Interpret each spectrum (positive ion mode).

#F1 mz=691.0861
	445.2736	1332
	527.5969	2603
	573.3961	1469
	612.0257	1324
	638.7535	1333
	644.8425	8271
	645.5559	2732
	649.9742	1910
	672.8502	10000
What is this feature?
Reads as inorganic or metal-containing ion. (p = 0.65). Observed at 330 s. CE 35.

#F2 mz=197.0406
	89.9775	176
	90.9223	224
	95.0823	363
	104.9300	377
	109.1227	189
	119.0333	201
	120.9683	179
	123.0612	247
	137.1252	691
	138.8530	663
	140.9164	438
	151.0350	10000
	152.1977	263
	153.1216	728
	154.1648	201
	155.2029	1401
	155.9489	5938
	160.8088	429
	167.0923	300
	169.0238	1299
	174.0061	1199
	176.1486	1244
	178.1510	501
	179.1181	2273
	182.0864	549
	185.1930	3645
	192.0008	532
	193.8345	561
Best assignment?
Neutral losses: CH2O2 to 151.0350. Low-mass fragments fit 169.0238 C6H5N2O4+. No formula scored well. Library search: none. Observed at 558 s. CE 35.

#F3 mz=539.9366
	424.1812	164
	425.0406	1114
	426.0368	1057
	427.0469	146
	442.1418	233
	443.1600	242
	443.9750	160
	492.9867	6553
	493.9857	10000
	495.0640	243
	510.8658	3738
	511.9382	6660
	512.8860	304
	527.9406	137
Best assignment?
Reads as inorganic or metal-containing ion. (p = 0.65). Observed at 578 s. CE 35.

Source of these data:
Listed for the study as a whole: Petroselinum crispum, blank sample
MS platform: LTQ-FT (Thermo Fisher Scientific)
Sample: organism: Petroselinum crispum; treatment: cultivation shelf grown, 34S labeled; cultivar: Paramount; tissue: root
Project: LC-MS analysis of parsley
